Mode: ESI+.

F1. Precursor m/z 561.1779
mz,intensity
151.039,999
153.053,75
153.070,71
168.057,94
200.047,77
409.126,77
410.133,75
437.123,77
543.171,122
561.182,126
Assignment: Formula: undetermined. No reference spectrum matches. Elutes at 197 s.

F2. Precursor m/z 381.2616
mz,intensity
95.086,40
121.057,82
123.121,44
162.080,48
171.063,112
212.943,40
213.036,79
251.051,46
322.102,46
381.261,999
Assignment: Fragments with one fitting formula: 95.086 C7H11+. Formula: undetermined. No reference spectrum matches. Elutes at 243 s.

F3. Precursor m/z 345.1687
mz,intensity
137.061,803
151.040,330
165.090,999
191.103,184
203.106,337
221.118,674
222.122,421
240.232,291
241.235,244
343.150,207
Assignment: Fragments with one fitting formula: 137.061 C8H9O2+. Formula: undetermined. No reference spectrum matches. Elutes at 209 s.

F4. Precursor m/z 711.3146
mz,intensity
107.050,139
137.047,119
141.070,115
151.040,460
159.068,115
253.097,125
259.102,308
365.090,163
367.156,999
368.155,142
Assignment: Fragments with one fitting formula: 141.070 C11H9+, 107.050 C7H7O+. Formula: undetermined. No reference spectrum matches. Elutes at 183 s.

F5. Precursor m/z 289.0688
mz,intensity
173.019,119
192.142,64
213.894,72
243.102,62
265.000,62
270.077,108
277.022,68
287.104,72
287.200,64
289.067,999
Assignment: Tentative composition C13H14NaO6+. This ion alone may not settle the call. Elutes at 155 s.

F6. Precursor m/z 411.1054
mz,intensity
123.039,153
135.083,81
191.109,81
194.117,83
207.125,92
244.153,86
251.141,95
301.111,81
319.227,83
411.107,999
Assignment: Formula: undetermined. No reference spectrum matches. Elutes at 183 s.

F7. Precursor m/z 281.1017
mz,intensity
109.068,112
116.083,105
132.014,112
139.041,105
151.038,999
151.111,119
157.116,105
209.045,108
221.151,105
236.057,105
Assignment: Main product ions: 209.045 C10H9O5+, 151.111 C10H15O+, 151.038 C8H7O3+. Tentative composition C14H17O6+. Confidence 0.55. Elutes at 170 s.

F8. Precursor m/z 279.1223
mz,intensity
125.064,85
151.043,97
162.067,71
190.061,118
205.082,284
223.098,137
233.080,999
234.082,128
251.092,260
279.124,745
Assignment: Mass differences fit C2H4 to 251.092, C2H6O to 233.080. Ion C15H19O5+, likely [M+H]+ of C15H18O5; structure open. This scan alone may not settle the call. Confidence 0.71. Elutes at 197 s.

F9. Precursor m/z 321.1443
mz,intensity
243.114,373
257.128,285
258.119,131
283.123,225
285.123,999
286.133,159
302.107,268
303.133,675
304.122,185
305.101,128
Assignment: Mass differences fit H2O to 303.133, 2 H2O to 285.123, CH2O2 + H2O to 257.128. Fragment formulas: 303.133 C16H19N2O4+, 285.123 C16H17N2O3+, 257.128 C15H17N2O2+. Ion C16H21N2O5+, likely [M+H]+ of C16H20N2O5; structure open. Confidence 0.79. Elutes at 160 s.
Structure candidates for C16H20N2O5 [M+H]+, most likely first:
19% 5-(3-carboxypropanoylamino)-2-piperidin-1-ylbenzoic acid, O=C(O)CCC(=O)Nc1ccc(N2CCCCC2)c(C(=O)O)c1
6% Cc1ncc(CO)c(Cc2nc(C)c(O)c(CO)c2CO)c1O
75% other

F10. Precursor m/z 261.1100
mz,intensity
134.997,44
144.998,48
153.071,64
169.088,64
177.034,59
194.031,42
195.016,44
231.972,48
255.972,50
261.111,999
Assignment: Composition C13H18NaO4+; not identified further. This ion alone may not settle the call. Elutes at 190 s.

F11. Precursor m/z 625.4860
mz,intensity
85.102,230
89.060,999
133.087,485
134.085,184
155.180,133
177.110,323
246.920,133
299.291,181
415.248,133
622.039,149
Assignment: Ion C33H69O10+, likely [M+H]+ of C33H68O10; structure open. This scan alone may not settle the call. Confidence 0.71. Elutes at 408 s.
Structure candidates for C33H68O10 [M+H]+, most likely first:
25% CCCCCCCCCCCCCCCOCCOCCOCCOCCOCCOCCOCCOCCOCCO
75% other
